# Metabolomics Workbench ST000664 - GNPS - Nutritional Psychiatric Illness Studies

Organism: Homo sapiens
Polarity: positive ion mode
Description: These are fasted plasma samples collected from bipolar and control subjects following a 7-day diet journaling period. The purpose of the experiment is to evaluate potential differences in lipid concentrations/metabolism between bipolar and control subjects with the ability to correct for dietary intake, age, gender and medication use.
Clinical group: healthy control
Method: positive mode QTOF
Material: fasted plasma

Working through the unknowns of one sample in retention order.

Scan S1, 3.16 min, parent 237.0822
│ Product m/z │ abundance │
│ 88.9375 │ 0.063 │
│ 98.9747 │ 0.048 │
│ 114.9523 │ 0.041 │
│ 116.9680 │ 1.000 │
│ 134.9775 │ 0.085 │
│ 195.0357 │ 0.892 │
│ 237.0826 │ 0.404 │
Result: Probably not a sample metabolite as such: calcium adduct ion, CaC8H21O3S+.

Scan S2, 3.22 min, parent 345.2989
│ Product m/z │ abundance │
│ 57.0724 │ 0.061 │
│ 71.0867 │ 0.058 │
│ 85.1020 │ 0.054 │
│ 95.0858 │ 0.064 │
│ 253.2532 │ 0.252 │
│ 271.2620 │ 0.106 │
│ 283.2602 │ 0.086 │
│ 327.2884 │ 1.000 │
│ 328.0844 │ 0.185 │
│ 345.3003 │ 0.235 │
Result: Tentatively the lipid MG 17:0 (C20H40O4, [M+H]+).

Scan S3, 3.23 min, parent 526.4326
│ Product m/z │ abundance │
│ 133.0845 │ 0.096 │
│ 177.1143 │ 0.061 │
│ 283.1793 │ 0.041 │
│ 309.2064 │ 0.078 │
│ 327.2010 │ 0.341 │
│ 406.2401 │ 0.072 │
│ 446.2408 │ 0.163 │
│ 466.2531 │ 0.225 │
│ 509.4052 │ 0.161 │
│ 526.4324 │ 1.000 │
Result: Likely formula C27H56O8 ([M+NH4]+, ion C27H60NO8+).

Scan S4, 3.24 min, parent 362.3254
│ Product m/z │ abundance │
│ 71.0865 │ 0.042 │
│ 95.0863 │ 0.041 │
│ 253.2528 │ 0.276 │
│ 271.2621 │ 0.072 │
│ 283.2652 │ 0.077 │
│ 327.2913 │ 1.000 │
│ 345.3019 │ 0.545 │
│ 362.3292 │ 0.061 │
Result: Peaks explained: 345.3019 C20H41O4+, 327.2913 C20H39O3+, 253.2528 C17H33O+. Probably MG 17:0, C20H40O4, as [M+NH4]+.

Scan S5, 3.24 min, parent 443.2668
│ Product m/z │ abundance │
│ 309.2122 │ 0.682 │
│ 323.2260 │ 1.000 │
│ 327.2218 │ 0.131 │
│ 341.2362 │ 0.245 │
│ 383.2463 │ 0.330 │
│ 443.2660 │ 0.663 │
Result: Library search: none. Formula candidates: C21H39N4O4S+ 0.12.

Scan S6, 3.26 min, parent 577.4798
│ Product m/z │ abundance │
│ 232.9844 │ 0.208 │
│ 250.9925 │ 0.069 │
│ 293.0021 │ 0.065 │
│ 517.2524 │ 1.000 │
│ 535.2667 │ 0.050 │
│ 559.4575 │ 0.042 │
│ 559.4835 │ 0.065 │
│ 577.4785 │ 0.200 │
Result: Tentative composition C36H65O5+. A better scan would help confirm this. Much of the strong signal is not assigned to this ion.

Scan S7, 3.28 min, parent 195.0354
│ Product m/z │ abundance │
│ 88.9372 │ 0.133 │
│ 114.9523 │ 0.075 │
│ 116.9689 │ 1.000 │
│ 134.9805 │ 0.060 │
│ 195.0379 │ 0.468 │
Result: Likely inorganic or metal-containing ion.

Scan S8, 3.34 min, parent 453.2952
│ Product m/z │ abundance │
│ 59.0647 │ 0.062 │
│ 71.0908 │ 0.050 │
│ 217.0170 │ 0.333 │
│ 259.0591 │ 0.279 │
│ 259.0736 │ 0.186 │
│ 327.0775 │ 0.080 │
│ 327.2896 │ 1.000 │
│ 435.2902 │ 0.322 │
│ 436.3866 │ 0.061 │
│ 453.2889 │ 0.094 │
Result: Likely formula C22H45O7P ([M+H]+, ion C22H46O7P+). A better scan would help confirm this.
Ranked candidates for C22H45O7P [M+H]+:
- 11% CCCCCCCCCCCCCCCCC(=O)OCC(O)COP(=O)(OC)OC (in silico)
- 89% other

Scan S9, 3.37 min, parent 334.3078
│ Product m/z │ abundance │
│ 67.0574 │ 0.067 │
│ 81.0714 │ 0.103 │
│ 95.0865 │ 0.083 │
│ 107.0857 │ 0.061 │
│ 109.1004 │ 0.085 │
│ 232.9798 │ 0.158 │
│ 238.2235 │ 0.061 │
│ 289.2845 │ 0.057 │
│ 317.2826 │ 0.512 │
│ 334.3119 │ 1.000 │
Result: The ion is C22H40NO+. A better scan would help confirm this.

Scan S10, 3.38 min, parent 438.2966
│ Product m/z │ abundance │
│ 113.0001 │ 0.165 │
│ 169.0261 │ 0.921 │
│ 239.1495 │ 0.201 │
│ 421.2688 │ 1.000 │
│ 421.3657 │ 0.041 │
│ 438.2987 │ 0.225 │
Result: Tentative composition C21H45NO6P+. This spectrum alone may not be enough to confirm it.

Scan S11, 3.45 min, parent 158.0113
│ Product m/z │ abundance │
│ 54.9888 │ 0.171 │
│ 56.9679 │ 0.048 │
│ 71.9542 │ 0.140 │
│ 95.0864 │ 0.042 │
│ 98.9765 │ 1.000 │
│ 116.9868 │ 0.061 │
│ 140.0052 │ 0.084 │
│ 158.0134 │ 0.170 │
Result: Likely inorganic or metal-containing ion.

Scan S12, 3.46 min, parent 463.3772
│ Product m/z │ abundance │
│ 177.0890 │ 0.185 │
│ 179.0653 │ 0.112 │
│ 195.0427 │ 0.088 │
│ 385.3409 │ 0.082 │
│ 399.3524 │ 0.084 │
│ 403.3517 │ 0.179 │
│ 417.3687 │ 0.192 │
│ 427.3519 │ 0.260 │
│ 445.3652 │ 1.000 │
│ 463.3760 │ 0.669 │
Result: Tentative composition C29H51O4+. A better scan would help confirm this.

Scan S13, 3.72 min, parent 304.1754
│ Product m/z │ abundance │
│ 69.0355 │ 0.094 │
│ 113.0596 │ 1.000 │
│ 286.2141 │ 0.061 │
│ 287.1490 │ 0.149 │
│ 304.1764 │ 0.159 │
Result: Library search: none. Formula candidates: C14H26NO6+ 0.40.

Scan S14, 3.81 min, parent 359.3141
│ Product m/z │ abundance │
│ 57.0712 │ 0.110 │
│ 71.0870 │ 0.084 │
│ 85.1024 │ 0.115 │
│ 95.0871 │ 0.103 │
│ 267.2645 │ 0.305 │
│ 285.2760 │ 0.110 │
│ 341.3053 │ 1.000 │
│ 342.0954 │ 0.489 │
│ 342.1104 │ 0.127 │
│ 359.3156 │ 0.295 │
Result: Tentative composition C21H43O4+. A better scan would help confirm this.

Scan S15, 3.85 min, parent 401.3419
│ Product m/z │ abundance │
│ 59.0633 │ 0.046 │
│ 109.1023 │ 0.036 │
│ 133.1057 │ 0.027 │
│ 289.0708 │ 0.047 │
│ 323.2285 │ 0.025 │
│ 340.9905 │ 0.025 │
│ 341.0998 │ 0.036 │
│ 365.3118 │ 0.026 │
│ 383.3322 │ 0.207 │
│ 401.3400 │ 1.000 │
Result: The ion is C27H45O2+. A better scan would help confirm this.
